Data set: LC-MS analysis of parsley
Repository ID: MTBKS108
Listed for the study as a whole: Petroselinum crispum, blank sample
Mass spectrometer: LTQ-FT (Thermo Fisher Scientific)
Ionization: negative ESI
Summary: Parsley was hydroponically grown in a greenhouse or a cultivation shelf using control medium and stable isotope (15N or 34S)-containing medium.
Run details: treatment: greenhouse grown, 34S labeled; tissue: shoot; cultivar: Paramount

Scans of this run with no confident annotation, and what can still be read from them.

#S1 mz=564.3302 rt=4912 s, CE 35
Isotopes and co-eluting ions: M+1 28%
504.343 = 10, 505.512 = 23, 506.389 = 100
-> Ion formula probably C27H51NO9P-. This scan alone may not settle the call. Some main peaks are unassigned, so the spectrum may be mixed.

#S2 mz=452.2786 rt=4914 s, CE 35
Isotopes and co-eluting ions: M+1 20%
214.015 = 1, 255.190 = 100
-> Ion formula C21H43NO7P-; adduct and structure open. This scan alone may not settle the call.

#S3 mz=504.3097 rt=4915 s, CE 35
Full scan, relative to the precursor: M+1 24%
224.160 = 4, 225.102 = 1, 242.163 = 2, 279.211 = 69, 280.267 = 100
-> Ion formula probably C25H47NO7P-. Another ion of the same compound would help confirm this.

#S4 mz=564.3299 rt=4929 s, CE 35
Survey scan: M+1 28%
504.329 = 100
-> Ion formula probably C27H51NO9P-. This scan alone may not settle the call.

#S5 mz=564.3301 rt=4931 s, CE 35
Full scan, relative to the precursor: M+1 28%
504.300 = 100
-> Ion formula probably C27H51NO9P-. This scan alone may not settle the call. Some main peaks are unassigned, so the spectrum may be mixed.

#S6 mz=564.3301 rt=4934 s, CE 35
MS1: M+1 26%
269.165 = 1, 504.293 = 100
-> Ion formula probably C27H51NO9P-. This scan alone may not settle the call. Some main peaks are unassigned, so the spectrum may be mixed.

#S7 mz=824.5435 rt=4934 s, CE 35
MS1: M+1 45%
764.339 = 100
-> Ion formula probably C45H79NO10P-. This scan alone may not settle the call. Some main peaks are unassigned, so the spectrum may be mixed.

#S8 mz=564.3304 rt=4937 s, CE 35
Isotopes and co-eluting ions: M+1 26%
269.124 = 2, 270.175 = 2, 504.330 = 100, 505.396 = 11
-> Ion formula probably C27H51NO9P-. This scan alone may not settle the call.

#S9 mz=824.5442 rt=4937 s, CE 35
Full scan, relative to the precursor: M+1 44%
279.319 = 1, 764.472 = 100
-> Ion formula probably C45H79NO10P-. This scan alone may not settle the call. Some main peaks are unassigned, so the spectrum may be mixed.

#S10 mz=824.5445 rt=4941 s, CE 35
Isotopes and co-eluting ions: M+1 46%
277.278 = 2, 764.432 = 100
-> Ion formula probably C45H79NO10P-. This scan alone may not settle the call. Some main peaks are unassigned, so the spectrum may be mixed.

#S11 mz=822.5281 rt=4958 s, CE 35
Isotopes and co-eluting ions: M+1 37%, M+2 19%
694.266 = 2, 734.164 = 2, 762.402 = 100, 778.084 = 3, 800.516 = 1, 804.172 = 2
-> Ion formula probably C45H77NO10P-. Some main peaks are unassigned, so the spectrum may be mixed.

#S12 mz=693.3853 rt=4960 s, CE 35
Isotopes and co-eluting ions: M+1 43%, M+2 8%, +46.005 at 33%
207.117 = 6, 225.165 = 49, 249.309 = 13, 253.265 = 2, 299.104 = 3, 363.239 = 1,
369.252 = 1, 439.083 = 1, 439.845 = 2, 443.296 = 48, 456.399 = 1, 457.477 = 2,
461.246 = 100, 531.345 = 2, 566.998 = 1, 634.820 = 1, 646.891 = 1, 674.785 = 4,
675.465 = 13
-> Ion formula probably C37H57O12-. This scan alone may not settle the call. Some main peaks are unassigned, so the spectrum may be mixed.

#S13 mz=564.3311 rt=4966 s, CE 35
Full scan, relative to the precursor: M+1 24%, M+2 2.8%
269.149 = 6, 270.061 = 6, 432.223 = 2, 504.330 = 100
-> Ion formula C27H51NO9P-; adduct and structure open. This scan alone may not settle the call.

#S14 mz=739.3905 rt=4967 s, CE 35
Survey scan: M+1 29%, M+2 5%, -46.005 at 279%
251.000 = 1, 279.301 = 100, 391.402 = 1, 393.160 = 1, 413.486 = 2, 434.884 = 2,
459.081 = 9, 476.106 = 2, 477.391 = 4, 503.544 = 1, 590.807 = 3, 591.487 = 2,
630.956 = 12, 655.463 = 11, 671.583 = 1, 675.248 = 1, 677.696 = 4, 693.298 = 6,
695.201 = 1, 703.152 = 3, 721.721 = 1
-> Ion formula probably C38H59O14-. Another ion of the same compound would help confirm this. Some main peaks are unassigned, so the spectrum may be mixed.

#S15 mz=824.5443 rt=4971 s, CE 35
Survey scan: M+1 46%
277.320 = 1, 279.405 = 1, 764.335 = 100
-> Ion formula probably C45H79NO10P-. Some main peaks are unassigned, so the spectrum may be mixed.

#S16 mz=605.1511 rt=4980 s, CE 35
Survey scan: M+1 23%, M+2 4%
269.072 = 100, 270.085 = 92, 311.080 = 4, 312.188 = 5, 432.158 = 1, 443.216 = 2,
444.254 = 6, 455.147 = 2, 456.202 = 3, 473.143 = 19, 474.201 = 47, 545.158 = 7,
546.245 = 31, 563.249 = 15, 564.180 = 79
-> Ion formula C28H29O15-; adduct and structure open. This scan alone may not settle the call. Some main peaks are unassigned, so the spectrum may be mixed.

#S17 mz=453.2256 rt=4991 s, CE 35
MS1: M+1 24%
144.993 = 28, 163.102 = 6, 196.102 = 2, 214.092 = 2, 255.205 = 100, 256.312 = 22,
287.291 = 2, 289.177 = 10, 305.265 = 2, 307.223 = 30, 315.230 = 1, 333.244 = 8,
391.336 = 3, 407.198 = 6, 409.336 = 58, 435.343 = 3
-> Ion formula probably C25H34NaO6-. Another ion of the same compound would help confirm this. Some main peaks are unassigned, so the spectrum may be mixed.

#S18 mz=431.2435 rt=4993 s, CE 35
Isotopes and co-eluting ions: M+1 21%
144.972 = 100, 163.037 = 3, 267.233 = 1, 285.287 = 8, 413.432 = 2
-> Ion formula probably C25H35O6-. This scan alone may not settle the call. Some main peaks are unassigned, so the spectrum may be mixed.

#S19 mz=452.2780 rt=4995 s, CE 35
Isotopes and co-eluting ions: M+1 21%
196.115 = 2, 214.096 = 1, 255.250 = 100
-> Ion formula probably C21H43NO7P-. This scan alone may not settle the call.
